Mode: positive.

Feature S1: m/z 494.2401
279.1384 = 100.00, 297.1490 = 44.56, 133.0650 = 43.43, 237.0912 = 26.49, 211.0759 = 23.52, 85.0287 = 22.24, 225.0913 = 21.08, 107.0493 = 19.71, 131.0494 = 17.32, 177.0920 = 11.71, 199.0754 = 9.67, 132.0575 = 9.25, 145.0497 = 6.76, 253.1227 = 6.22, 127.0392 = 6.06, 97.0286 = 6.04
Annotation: Likely formula C25H32O9 ([M+NH4]+, ion C25H36NO9+). Estimated probability 0.99. Retention 2.6 min.
Peak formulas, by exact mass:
  297.1490 C19H21O3+
  253.1227 C17H17O2+
  237.0912 C16H13O2+
  225.0913 C15H13O2+
  211.0759 C14H11O2+
  199.0754 C13H11O2+
  177.0920 C11H13O2+
  145.0497 C6H9O4+
  133.0650 C9H9O+
  131.0494 C9H7O+
  127.0392 C6H7O3+
  107.0493 C7H7O+
  97.0286 C5H5O2+
  85.0287 C4H5O2+
Ranked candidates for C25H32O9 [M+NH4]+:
  OCC1OC(Oc2ccc3cc2Oc2ccc(cc2)CCC(O)CC(O)CC3)C(O)C(O)C1O (in silico) 10%
  none of these 90%

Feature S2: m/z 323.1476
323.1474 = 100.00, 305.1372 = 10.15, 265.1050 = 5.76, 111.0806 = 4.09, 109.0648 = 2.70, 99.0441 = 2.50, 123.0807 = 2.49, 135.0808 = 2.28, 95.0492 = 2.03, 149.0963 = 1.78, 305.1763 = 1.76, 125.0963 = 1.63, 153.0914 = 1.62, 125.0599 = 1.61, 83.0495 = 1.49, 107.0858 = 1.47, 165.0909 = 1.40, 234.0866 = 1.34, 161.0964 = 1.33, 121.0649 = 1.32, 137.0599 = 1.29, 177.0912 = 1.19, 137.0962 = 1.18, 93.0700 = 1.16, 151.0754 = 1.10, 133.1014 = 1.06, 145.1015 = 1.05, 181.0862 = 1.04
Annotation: Likely formula C15H24O6 ([M+Na]+, ion C15H24NaO6+). A better scan would help confirm this. Estimated probability 0.89. Retention 2.7 min.
Peak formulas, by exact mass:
  323.1474 C15H24NaO6+ precursor
  305.1372 C15H22NaO5+ loss of H2O
  265.1050 C12H18NaO5+ loss of C3H6O
  234.0866 C11H15NaO4+•
  181.0862 C10H13O3+
  177.0912 C11H13O2+
  165.0909 C10H13O2+
  161.0964 C11H13O+
  153.0914 C9H13O2+
  151.0754 C9H11O2+
  149.0963 C10H13O+
  145.1015 C11H13+
  137.0962 C9H13O+
  137.0599 C8H9O2+
  133.1014 C10H13+
  125.0599 C7H9O2+
  121.0649 C8H9O+
  111.0806 C7H11O+
  109.0648 C7H9O+
  107.0858 C8H11+
  99.0441 C5H7O2+
  95.0492 C6H7O+
  93.0700 C7H9+
  83.0495 C5H7O+

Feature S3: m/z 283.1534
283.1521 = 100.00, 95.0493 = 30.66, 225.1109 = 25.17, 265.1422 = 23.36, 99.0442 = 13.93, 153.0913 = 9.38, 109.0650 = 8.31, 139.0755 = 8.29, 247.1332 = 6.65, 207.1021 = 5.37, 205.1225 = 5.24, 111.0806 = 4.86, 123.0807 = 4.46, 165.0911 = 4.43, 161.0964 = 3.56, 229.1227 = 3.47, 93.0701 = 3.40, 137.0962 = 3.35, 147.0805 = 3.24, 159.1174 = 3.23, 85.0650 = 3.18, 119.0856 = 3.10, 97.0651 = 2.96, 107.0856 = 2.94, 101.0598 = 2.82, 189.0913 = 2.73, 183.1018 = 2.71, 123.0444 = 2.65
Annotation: Losses from the precursor: H2O to 265.1422, 2 H2O to 247.1332, 3 H2O to 229.1227, C6H10O4 to 137.0962. Low-mass fragments fit 159.1174 C12H15+, 137.0962 C9H13O+, 123.0444 C7H7O2+, 119.0856 C9H11+, 111.0806 C7H11O+, 109.0650 C7H9O+, 107.0856 C8H11+, 101.0598 C5H9O2+, 99.0442 C5H7O2+, 97.0651 C6H9O+, 95.0493 C6H7O+, 93.0701 C7H9+, 85.0650 C5H9O+. Retention 2.7 min.

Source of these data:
Organism listed for the study: Homo sapiens
Acquired on: Q Exactive
Material: surface swab
Setting: house
Extract: ethanol
Project: Homechem LCMS data
